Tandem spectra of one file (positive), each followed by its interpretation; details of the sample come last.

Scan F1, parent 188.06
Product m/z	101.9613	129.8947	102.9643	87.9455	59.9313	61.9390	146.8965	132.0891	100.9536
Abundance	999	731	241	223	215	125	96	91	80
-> Likely inorganic or metal-containing ion. Confidence 0.80. Retention time: 15.7 min.

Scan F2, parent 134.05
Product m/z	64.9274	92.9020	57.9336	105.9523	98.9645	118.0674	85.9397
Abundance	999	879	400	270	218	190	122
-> Likely inorganic or metal-containing ion. Confidence 0.80. Retention time: 15.7 min.

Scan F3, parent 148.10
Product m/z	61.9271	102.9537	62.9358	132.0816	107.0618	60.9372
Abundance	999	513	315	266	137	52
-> Likely inorganic or metal-containing ion. Confidence 0.80. Retention time: 15.7 min.

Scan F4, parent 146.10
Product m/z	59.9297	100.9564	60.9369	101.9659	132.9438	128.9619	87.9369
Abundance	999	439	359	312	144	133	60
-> Likely inorganic or metal-containing ion. Confidence 0.80. Retention time: 15.7 min.

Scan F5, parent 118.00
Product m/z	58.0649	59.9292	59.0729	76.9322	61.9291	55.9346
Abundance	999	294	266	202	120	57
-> Likely inorganic or metal-containing ion. This scan alone may not settle the call. Confidence 0.78. Retention time: 15.7 min.

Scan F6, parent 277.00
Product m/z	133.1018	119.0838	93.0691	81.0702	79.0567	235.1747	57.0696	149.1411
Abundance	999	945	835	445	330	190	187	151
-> By mass alone: 57.0696 C4H9+. No formula scored well. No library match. Retention time: 15.7 min.

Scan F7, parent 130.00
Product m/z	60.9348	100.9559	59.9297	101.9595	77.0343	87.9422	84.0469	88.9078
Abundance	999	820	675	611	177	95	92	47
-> Likely inorganic or metal-containing ion. Confidence 0.80. Retention time: 15.7 min.

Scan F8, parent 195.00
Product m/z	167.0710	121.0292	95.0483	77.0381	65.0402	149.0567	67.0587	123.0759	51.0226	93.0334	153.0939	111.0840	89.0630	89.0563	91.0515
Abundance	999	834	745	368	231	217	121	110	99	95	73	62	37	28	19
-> No formula scored well. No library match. Retention time: 15.7 min.

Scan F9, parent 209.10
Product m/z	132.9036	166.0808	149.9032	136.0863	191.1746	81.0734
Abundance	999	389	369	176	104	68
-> Likely inorganic or metal-containing ion. This scan alone may not settle the call. Confidence 0.78. Retention time: 15.7 min.

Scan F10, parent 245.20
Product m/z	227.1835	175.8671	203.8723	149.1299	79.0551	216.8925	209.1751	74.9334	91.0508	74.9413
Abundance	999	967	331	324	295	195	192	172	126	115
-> Likely inorganic or metal-containing ion. This scan alone may not settle the call. Confidence 0.78. Retention time: 15.7 min.

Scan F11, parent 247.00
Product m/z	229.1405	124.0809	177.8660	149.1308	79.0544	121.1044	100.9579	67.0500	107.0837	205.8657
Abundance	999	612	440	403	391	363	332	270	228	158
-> Likely inorganic or metal-containing ion. This scan alone may not settle the call. Confidence 0.78. Retention time: 15.7 min.

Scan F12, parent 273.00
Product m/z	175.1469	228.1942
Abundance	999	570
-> Likely inorganic or metal-containing ion. This scan alone may not settle the call. Confidence 0.78. Retention time: 15.7 min.

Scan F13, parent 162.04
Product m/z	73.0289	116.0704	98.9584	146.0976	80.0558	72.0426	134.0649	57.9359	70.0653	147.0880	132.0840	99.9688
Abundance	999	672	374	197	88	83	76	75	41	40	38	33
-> By mass alone: 73.0289 C3H5O2+. No formula scored well. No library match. Retention time: 15.7 min.

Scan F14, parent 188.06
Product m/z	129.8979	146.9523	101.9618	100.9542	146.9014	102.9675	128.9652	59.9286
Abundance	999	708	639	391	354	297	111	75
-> Likely inorganic or metal-containing ion. Confidence 0.80. Retention time: 15.7 min.

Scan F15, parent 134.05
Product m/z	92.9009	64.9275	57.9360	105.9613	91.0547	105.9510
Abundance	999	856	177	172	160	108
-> Likely inorganic or metal-containing ion. Confidence 0.80. Retention time: 15.7 min.

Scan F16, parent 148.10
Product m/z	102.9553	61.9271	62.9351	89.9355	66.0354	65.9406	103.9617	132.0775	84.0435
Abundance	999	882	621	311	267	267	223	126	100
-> Likely inorganic or metal-containing ion. Confidence 0.80. Retention time: 15.7 min.

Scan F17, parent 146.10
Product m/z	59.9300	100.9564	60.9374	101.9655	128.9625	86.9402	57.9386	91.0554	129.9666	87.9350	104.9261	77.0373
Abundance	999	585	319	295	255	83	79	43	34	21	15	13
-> Likely inorganic or metal-containing ion. Confidence 0.80. Retention time: 15.7 min.

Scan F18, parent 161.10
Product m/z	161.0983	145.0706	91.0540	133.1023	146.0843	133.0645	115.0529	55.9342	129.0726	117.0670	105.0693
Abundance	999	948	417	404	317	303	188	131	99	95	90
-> No formula scored well. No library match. Retention time: 15.7 min.

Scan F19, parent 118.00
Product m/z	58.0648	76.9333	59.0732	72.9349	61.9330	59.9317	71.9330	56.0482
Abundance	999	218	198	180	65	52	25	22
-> Likely inorganic or metal-containing ion. This scan alone may not settle the call. Confidence 0.78. Retention time: 15.7 min.

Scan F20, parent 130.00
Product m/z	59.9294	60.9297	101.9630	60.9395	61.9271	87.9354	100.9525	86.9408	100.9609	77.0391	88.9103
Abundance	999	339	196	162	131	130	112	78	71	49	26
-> Likely inorganic or metal-containing ion. Confidence 0.80. Retention time: 15.7 min.

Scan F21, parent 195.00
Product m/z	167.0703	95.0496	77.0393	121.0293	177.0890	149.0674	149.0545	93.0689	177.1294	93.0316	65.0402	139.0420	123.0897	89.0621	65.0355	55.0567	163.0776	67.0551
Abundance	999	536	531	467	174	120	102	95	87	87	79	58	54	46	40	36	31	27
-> No formula scored well. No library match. Retention time: 15.7 min.

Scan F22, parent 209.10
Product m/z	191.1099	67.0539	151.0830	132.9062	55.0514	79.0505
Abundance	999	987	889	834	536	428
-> Likely inorganic or metal-containing ion. This scan alone may not settle the call. Confidence 0.78. Retention time: 15.7 min.

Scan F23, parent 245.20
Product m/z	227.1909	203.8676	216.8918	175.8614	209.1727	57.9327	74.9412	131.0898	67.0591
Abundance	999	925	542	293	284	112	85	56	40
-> Likely inorganic or metal-containing ion. Confidence 0.80. Retention time: 15.7 min.

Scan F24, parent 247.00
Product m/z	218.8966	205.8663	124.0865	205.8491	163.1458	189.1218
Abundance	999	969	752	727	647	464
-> Likely inorganic or metal-containing ion. This scan alone may not settle the call. Confidence 0.78. Retention time: 15.8 min.

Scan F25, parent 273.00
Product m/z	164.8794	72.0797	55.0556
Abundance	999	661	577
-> Likely inorganic or metal-containing ion. This scan alone may not settle the call. Confidence 0.78. Retention time: 15.8 min.

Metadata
Organism: Mus musculus
MS platform: ABI Sciex 5600 TripleTOF
Material: serum
Genotype: wild type
Treatment: none (chow diet)
This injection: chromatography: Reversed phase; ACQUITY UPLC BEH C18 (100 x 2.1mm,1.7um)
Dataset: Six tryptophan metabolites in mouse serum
